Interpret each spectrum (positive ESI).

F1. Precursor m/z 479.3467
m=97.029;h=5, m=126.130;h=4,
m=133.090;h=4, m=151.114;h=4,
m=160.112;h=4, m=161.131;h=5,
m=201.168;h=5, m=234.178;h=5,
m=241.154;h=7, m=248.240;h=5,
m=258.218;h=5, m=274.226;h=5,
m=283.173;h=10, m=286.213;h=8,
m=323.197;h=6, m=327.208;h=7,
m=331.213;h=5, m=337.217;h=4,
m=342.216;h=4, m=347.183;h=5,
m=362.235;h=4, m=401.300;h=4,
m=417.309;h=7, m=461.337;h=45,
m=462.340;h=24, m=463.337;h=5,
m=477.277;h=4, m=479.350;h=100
Neutral losses: H2O to 461.337. By mass alone: 160.112 C11H14N+. Formula: undetermined. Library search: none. RT = 6.3 min

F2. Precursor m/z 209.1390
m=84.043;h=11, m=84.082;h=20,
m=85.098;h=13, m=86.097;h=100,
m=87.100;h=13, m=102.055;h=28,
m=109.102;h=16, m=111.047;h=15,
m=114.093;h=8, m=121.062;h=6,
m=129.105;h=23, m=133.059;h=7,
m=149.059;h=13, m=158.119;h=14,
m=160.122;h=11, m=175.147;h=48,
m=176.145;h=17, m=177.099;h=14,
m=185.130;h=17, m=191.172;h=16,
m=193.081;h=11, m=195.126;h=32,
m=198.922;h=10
By mass alone: 86.097 C5H12N+. Often a marker: 86.097 (leucine or isoleucine immonium); isomers are possible. Formula: undetermined. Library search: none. RT = 1.7 min

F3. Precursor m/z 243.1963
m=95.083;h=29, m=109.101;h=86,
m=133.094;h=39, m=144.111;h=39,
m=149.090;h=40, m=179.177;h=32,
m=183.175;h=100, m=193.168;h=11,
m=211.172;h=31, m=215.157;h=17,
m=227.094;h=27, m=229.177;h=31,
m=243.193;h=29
Tentative composition C14H27O3+. A better scan would help confirm this. RT = 5.9 min

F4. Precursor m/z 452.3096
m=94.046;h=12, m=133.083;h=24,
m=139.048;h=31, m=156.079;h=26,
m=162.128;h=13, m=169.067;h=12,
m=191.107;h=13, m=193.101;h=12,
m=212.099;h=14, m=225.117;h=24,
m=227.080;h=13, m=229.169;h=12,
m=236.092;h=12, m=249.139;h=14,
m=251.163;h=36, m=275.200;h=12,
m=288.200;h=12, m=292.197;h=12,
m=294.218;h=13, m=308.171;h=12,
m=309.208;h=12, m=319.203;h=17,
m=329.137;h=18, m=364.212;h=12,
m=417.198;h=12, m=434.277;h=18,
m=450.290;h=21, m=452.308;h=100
By mass alone: 162.128 C11H16N+. Formula: undetermined. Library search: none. RT = 3.9 min

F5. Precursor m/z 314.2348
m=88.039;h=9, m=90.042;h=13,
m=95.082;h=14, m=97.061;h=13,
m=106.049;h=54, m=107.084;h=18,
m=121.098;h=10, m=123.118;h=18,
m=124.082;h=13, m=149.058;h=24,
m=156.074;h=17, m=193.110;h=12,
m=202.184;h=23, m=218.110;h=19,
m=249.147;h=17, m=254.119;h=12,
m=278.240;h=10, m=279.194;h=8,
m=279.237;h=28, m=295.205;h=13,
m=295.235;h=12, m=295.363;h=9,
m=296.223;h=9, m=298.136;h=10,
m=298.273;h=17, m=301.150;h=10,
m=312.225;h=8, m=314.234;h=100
Neutral losses: H2O to 296.223. By mass alone: 123.118 C9H15+, 106.049 C3H8NO3+, 88.039 C3H6NO2+. Formula: undetermined. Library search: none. RT = 5.0 min

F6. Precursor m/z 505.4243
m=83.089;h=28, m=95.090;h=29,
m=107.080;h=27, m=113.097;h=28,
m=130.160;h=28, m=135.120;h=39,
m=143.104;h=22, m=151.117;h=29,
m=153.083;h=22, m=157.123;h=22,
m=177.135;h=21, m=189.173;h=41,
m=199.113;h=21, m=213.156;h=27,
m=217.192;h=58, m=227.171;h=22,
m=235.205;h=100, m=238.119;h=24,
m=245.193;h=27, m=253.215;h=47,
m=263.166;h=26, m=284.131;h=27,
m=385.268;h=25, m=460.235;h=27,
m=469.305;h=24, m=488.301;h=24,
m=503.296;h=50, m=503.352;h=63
Tentative composition C32H57O4+. Some main peaks are unassigned, so the spectrum may be mixed. RT = 5.8 min

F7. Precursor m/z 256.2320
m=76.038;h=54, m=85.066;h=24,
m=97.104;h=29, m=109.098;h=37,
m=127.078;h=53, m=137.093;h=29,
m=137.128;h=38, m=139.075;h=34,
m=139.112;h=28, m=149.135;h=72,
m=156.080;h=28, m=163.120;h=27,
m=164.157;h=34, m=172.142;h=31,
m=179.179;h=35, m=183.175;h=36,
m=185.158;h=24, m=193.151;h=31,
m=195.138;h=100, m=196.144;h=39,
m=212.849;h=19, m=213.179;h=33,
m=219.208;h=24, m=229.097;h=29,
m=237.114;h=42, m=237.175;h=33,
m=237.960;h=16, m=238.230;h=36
Formula: undetermined. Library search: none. RT = 4.5 min

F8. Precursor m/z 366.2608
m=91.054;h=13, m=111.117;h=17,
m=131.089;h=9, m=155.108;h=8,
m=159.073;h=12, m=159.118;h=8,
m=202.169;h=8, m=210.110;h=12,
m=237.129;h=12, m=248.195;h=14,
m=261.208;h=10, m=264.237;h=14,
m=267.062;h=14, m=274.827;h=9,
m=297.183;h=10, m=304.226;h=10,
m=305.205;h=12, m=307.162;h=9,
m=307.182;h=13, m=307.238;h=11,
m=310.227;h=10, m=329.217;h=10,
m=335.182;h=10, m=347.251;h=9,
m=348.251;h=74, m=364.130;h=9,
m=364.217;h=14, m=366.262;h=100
Tentative composition C21H36NO4+. A better scan would help confirm this. RT = 4.3 min

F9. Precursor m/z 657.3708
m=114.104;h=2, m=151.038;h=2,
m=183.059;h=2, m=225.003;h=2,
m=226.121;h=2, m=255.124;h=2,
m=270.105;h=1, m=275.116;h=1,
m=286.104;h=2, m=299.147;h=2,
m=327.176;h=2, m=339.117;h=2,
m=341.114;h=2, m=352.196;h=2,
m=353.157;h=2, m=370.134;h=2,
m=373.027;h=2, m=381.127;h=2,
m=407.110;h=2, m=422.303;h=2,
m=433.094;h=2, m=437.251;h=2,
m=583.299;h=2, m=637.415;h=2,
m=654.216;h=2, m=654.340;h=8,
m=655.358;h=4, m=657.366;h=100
Tentative composition C28H58NaO15+. This ion alone may not settle the call. RT = 2.9 min

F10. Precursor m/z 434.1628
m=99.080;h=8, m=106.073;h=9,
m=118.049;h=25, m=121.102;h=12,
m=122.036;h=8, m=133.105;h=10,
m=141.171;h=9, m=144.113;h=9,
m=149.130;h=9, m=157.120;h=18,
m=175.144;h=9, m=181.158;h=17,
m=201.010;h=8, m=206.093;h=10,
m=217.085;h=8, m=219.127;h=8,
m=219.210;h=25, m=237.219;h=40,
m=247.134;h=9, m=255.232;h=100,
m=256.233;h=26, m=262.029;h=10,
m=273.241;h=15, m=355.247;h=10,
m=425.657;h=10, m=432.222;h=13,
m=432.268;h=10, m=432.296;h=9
By mass alone: 121.102 C9H13+, 118.049 C4H8NO3+. Formula: undetermined. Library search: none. RT = 4.4 min

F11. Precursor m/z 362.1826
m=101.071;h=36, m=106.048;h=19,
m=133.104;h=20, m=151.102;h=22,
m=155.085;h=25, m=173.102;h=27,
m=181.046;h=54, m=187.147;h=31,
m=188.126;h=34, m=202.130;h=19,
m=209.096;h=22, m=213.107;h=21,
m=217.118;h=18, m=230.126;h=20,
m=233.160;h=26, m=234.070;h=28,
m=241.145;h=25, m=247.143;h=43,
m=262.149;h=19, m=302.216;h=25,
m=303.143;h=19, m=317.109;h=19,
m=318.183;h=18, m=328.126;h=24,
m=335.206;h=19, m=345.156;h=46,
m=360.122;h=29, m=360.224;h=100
Neutral losses: NH3 to 345.156. By mass alone: 173.102 C6H13N4O2+, 155.085 C12H11+, 101.071 C4H9N2O+. Formula: undetermined. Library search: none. RT = 2.1 min

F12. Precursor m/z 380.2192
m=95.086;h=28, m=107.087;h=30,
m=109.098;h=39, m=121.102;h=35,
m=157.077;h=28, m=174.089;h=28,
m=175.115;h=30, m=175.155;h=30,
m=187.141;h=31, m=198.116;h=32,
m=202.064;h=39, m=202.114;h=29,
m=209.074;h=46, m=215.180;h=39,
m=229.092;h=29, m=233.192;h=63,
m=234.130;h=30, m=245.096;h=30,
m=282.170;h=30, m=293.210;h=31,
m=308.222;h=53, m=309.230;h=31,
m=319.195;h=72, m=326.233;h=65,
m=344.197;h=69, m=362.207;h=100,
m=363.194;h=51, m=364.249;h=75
Neutral losses: NH3 to 363.194, H2O to 362.207, 2 H2O to 344.197. By mass alone: 121.102 C9H13+, 95.086 C7H11+. Formula: undetermined. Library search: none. RT = 4.0 min

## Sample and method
Species: Homo sapiens
Acquired on: maXis
Preparation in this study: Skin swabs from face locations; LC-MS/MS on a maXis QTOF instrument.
Material: facial skin swab
Treatment: Colgate facial cleanser
Time: day 14, 0 hours after use
Dataset: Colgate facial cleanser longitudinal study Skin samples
